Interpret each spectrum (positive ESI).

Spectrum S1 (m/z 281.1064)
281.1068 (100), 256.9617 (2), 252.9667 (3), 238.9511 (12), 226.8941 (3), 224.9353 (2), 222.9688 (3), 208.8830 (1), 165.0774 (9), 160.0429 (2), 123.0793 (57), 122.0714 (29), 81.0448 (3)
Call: Tentative composition C12H17N4O2S+. Retention 7.1 min.
Fragment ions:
- 81.0448 C4H5N2+
- 122.0714 C6H8N3+ loss of C6H9NO2S
- 123.0793 C6H9N3+•
- 165.0774 C7H9N4O+ loss of C5H8OS
- 281.1068 C12H17N4O2S+ precursor
Ranked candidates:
- Cc1ncc(Cn2c(C)c(CCO)sc2=O)c(N)n1 as [M+H]+ 34%
- Cc1ncc(C[n+]2csc(C(O)CO)c2C)c(N)n1 as [M]+ 5%
- other 61%

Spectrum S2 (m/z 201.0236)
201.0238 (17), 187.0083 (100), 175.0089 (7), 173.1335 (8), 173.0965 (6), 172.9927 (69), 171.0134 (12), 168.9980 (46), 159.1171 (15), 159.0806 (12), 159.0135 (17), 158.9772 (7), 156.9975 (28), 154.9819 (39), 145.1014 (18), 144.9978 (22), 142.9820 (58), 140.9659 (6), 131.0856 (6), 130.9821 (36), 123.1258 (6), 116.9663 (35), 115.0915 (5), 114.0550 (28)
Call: Mass differences fit C2H4 to 172.9927, CH4O to 168.9980, C2H2O to 159.0135, C2H6O to 154.9819. Formula: undetermined. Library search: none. Retention 7.2 min.

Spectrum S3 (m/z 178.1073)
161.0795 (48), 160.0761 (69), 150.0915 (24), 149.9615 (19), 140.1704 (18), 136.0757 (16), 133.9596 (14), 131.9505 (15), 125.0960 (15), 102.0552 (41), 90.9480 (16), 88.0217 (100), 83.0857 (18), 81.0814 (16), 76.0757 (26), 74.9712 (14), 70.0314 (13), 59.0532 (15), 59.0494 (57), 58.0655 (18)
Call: Ion C7H16NO4+, likely [M+H]+ of C7H15NO4; structure open. Retention 7.8 min.

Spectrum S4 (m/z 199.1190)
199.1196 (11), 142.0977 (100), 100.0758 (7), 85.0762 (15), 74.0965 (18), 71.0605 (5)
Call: Likely Mebicar, CN1C(=O)N(C)C2C1N(C)C(=O)N2C (C8H14N4O2, [M+H]+). Class: Azolidines. Retention 7.0 min.
Fragment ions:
- 71.0605 C3H7N2+ loss of C5H8N2O2
- 74.0965 C4H12N+ loss of C4H3N3O2
- 85.0762 C4H9N2+ loss of C4H6N2O2
- 100.0758 C5H10NO+ loss of C3H5N3O
- 142.0977 C6H12N3O+ loss of C2H3NO
- 199.1196 C8H15N4O2+ precursor
Ranked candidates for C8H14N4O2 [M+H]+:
- Mebicar, CN1C(=O)N(C)C2C1N(C)C(=O)N2C 70%
- other 30%

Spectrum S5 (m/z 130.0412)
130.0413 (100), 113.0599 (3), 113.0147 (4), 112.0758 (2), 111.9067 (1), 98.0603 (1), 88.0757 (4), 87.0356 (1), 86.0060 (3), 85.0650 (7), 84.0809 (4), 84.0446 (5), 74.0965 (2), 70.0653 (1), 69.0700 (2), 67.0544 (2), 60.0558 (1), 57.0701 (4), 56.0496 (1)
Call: Mass differences fit NH3 to 113.0147, HNCO to 87.0356. Low-mass fragments fit 70.0653 C4H8N+, 69.0700 C5H9+, 67.0544 C5H7+, 56.0496 C3H6N+. Formula: undetermined. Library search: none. Retention 7.7 min.

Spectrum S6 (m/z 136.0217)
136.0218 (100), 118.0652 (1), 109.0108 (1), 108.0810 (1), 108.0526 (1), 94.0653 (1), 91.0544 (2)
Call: Tentative composition C7H6NS+. Retention 7.3 min.

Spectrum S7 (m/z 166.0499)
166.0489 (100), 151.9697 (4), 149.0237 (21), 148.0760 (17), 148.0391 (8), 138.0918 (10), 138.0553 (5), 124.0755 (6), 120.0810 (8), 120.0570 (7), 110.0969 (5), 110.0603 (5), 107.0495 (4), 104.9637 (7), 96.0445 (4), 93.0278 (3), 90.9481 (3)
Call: Ion C8H8NO3+, likely [M+H]+ of C8H7NO3; structure open. Retention 7.0 min.

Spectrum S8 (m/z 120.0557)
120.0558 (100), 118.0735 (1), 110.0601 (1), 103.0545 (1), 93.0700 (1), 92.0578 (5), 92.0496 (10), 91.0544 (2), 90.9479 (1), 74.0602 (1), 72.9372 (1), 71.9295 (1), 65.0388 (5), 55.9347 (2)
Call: [M+H]+ of C6H5N3; best candidate, uncertain: Benzotriazole, c1ccc2n[nH]nc2c1. Retention 7.1 min.

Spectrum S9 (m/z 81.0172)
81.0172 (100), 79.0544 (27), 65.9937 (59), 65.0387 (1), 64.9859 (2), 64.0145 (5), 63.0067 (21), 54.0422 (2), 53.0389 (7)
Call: Mass differences fit H2O to 63.0067. Formula: undetermined. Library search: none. Retention 6.9 min.

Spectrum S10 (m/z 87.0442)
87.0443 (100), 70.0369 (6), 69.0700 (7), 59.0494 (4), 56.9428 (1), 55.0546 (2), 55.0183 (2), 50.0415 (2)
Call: The ion is C4H7O2+. This scan alone may not settle the call. Retention 7.3 min.

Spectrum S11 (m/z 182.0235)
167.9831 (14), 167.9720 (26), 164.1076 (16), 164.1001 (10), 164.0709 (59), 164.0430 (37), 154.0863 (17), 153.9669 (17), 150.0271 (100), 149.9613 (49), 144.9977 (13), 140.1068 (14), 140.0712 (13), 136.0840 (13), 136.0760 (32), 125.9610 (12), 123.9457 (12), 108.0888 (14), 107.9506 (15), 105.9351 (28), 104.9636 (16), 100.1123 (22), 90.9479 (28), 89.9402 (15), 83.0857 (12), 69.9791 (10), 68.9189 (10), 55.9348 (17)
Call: Reads as iron adduct ion (FeC4H14O4+). Retention 7.5 min.

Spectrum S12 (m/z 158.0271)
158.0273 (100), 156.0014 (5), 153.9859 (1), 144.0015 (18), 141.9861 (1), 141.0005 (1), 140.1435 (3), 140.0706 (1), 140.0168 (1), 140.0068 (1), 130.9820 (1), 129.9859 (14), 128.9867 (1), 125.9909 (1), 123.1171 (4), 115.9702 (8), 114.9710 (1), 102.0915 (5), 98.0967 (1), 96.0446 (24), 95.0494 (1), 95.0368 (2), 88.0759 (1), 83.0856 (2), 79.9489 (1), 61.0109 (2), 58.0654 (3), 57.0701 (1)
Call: Low-mass fragments fit 96.0446 C5H6NO+. Formula: undetermined. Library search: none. Retention 7.6 min.

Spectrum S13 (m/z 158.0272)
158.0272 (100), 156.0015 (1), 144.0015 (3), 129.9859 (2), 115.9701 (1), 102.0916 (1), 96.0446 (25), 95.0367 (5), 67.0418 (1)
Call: [M+H]+ of C6H7NO2S; best candidate, uncertain: 2-methylsulfonylpyridine, CS(=O)(=O)c1ccccn1. Retention 7.1 min.
Fragment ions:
- 95.0367 C5H5NO+•
- 96.0446 C5H6NO+ loss of CH2OS
- 158.0272 C6H8NO2S+ precursor
Ranked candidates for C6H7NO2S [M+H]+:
- 2-methylsulfonylpyridine, CS(=O)(=O)c1ccccn1 67%
- other 33%

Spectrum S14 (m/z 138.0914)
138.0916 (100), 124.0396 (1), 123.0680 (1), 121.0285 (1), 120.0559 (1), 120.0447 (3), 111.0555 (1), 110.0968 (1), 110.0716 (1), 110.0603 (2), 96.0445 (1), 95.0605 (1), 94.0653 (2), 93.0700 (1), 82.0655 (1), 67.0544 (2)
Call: Ion C8H12NO+, likely [M+H]+ of C8H11NO; structure open. Retention 7.2 min.
Fragment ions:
- 67.0544 C5H7+ loss of C3H5NO
- 82.0655 C5H8N+ loss of C3H4O
- 93.0700 C7H9+ loss of CH3NO
- 94.0653 C6H8N+ loss of C2H4O
- 96.0445 C5H6NO+ loss of C3H6
- 110.0603 C6H8NO+ loss of C2H4
- 110.0968 C7H12N+ loss of CO
- 123.0680 C7H9NO+•
- 138.0916 C8H12NO+ precursor

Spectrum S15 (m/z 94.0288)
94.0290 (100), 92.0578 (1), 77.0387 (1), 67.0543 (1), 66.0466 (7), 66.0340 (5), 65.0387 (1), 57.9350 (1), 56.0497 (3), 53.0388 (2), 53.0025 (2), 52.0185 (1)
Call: Ion C5H4NO+, likely [M+H]+ of C5H3NO; structure open. Retention 7.6 min.

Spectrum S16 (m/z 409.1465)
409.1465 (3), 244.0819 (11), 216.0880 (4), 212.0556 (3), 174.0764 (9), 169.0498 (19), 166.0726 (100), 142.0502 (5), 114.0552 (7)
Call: Tentative formulas, best first: C16H21N6O7+ (score 0.56, explains 100%). The first would be C16H20N6O7 as [M+H]+. If C16H21N6O7+: peaks explained: 244.0819 C10H14NO6+, 174.0764 C7H12NO4+, 169.0498 C8H9O4+, 166.0726 C6H8N5O+, 142.0502 C6H8NO3+, 114.0552 C5H8NO2+. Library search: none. Retention 7.7 min.

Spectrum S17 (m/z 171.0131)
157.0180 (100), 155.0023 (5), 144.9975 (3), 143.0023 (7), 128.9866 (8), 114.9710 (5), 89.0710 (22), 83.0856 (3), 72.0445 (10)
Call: Formula: undetermined. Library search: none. Retention 7.2 min.

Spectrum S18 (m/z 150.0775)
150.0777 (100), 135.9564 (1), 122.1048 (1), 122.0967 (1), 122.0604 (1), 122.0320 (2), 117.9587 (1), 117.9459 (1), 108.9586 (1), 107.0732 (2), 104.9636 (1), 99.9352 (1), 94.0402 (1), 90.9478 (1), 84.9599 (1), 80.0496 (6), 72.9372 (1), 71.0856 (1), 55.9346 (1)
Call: Tentative composition C6H8N5+. Retention 7.9 min.

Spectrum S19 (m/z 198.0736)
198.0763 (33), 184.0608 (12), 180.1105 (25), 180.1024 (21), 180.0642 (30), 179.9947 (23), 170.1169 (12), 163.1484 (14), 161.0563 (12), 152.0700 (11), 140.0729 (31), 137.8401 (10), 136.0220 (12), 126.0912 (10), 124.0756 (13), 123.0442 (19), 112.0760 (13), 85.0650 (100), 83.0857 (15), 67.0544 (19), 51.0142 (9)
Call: Tentative composition C7H13NNaO4+. Retention 7.3 min.
Fragment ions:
- 67.0544 C5H7+ loss of C2H6NNaO4
- 83.0857 C6H11+ loss of CH2NNaO4
- 85.0650 C5H9O+ loss of C2H4NNaO3
- 112.0760 C6H10NO+ loss of CH3NaO3
- 123.0442 C7H7O2+ loss of H6NNaO2
- 124.0756 C7H10NO+ loss of H3NaO3
- 180.0642 C7H11NNaO3+ loss of H2O
- 198.0763 C7H13NNaO4+ precursor

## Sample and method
Mass spectrometer: Q Exactive HF
Extract: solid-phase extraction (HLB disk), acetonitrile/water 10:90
Material: river surface water
Setting: river, Luxembourg monitoring
Method: LC-HRMS Q Exactive HF, positive mode
Data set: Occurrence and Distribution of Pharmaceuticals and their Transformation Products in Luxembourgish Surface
